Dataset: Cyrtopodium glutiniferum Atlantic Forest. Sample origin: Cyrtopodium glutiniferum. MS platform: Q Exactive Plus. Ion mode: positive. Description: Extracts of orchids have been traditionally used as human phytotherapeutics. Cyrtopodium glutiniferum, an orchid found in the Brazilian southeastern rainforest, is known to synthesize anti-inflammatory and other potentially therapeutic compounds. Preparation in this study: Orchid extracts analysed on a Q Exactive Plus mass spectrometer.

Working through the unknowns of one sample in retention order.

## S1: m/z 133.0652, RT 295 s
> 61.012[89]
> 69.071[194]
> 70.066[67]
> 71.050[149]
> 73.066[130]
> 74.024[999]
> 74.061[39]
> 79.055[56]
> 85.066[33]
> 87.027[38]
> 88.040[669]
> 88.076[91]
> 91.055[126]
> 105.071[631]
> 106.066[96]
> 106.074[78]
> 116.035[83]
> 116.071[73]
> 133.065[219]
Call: Ion formula C9H9O+; adduct and structure open. May be an in-source fragment.

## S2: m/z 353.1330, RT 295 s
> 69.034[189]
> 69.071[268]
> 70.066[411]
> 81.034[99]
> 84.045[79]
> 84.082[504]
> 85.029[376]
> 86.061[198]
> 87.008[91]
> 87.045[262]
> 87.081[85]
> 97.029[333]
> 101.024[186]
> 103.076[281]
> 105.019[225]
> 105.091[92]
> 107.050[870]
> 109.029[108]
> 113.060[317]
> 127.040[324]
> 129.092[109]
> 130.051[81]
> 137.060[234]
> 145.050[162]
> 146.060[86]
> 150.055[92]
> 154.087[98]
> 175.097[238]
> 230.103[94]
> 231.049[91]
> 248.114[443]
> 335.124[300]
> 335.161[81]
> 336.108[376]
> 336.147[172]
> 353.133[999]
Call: Mass differences fit NH3 to 336.108, H2O to 335.124. Formula candidates: C14H22N2NaO7+ 0.64. The first would be C14H22N2O7 as [M+Na]+. Assuming C14H22N2NaO7+: fragment formulas: 336.108 C14H19NNaO7+, 335.124 C14H20N2NaO6+, 248.114 C10H18NO6+, 231.049 C7H12NaO7+, 230.103 C10H16NO5+, 175.097 C8H15O4+, 154.087 C8H12NO2+, 150.055 C8H8NO2+, 146.060 C9H8NO+, 145.050 C6H9O4+, 137.060 C8H9O2+, 130.051 C5H8NO3+, 129.092 C7H13O2+, 127.040 C6H7O3+, 113.060 C6H9O2+, 109.029 C6H5O2+, 107.050 C7H7O+, 105.091 C5H13O2+, 105.019 C3H5O4+, 103.076 C5H11O2+, 101.024 C4H5O3+, 97.029 C5H5O2+, 87.081 C5H11O+, 87.045 C4H7O2+, 87.008 C3H3O3+, 86.061 C4H8NO+, 85.029 C4H5O2+, 84.082 C5H10N+, 84.045 C4H6NO+, 81.034 C5H5O+, 70.066 C4H8N+, 69.071 C5H9+, 69.034 C4H5O+.

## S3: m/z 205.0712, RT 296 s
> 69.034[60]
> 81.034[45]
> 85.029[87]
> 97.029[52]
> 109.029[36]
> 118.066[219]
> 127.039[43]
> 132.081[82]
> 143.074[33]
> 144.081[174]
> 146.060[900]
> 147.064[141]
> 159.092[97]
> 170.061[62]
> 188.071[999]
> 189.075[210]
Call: Ion formula C8H13O6+; adduct and structure open. A better scan would help confirm this. Some main peaks are unassigned, so the spectrum may be mixed.

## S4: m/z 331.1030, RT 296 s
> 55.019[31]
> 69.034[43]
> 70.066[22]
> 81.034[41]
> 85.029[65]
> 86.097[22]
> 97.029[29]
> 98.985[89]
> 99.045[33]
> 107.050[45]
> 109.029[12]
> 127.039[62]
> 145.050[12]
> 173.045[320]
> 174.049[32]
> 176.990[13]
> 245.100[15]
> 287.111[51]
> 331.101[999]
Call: Low-mass fragments fit 127.039 C6H7O3+, 107.050 C7H7O+, 99.045 C5H7O2+, 97.029 C5H5O2+, 86.097 C5H12N+, 85.029 C4H5O2+, 81.034 C5H5O+.

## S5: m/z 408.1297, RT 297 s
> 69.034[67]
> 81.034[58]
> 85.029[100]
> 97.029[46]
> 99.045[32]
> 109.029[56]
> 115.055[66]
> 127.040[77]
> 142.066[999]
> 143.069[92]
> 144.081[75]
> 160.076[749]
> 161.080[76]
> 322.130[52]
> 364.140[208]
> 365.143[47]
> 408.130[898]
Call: Ion C19H22NO9+, likely [M+H]+ of C19H21NO9; structure open.
Fragment ions: 69.034: C4H5O+ | 81.034: C5H5O+ | 85.029: C4H5O2+ | 97.029: C5H5O2+ | 109.029: C6H5O2+ | 115.055: C9H7+ | 127.040: C6H7O3+ | 142.066: C10H8N+ | 144.081: C10H10N+ | 160.076: C10H10NO+ | 322.130: C16H20NO6+ loss of C3H2O3 | 364.140: C18H22NO7+ loss of CO2 | 408.130: C19H22NO9+ (precursor)
Candidates for C19H21NO9 [M+H]+, with the chance of each: O=C(O)CC(=O)OCC1OC(OCc2cnc3ccccc3c2)C(O)C(O)C1O (in silico), p=6% | O=C(O)CC(=O)OCC1OC(OCc2ccc3cccnc3c2)C(O)C(O)C1O (in silico), p=4% | none of these, p=90%

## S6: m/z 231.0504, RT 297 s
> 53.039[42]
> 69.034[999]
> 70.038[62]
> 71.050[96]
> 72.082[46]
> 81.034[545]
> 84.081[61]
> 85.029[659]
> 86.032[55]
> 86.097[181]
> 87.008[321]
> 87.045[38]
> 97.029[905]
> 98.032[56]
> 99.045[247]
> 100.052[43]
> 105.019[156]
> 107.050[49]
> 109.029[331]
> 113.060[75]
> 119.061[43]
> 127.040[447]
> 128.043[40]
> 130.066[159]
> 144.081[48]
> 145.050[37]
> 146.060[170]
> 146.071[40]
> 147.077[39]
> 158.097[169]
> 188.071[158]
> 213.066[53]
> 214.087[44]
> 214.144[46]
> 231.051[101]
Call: Low-mass fragments fit 127.040 C6H7O3+, 113.060 C6H9O2+, 109.029 C6H5O2+, 105.019 C3H5O4+, 99.045 C5H7O2+, 97.029 C5H5O2+, 87.008 C3H3O3+, 85.029 C4H5O2+, 81.034 C5H5O+.

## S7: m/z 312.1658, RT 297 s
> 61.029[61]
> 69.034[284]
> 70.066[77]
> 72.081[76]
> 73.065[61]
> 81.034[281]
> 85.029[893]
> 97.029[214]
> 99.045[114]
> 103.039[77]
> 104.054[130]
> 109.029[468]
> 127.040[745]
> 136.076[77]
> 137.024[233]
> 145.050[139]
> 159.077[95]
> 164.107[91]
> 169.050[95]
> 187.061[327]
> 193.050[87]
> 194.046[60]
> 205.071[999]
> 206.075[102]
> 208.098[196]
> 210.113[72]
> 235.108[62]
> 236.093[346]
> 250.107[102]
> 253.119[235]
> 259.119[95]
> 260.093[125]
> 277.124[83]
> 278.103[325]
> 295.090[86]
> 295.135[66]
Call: Ion C12H26NO8+, likely [M+NH4]+ of C12H22O8; structure open.
Fragment ions: 61.029: C2H5O2+ | 69.034: C4H5O+ | 73.065: C4H9O+ | 81.034: C5H5O+ | 85.029: C4H5O2+ | 97.029: C5H5O2+ | 99.045: C5H7O2+ | 103.039: C4H7O3+ | 109.029: C6H5O2+ | 127.040: C6H7O3+ loss of C6H19NO5 | 137.024: C7H5O3+ loss of C5H21NO5 | 145.050: C6H9O4+ loss of C6H17NO4 | 164.107: C10H14NO+ loss of C2H12O7 | 169.050: C8H9O4+ loss of C4H17NO4 | 208.098: C11H14NO3+ loss of CH12O5 | 259.119: C12H19O6+ loss of 2 H2O + NH3
Candidates for C12H22O8 [M+NH4]+, with the chance of each: CC(=O)OCC1OC(OC(C)C(C)O)C(O)C(O)C1O (in silico), p=10% | none of these, p=90%

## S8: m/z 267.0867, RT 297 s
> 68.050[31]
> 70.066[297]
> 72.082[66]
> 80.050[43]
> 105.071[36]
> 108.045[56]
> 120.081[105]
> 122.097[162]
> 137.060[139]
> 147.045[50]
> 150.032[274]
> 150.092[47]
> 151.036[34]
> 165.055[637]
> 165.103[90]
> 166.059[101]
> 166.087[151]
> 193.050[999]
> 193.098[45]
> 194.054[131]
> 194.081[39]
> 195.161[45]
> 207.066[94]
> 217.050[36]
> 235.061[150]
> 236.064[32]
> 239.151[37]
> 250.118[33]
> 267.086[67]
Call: Mass differences fit CH4O to 235.061. Low-mass fragments fit 120.081 C8H10N+, 108.045 C6H6NO+.
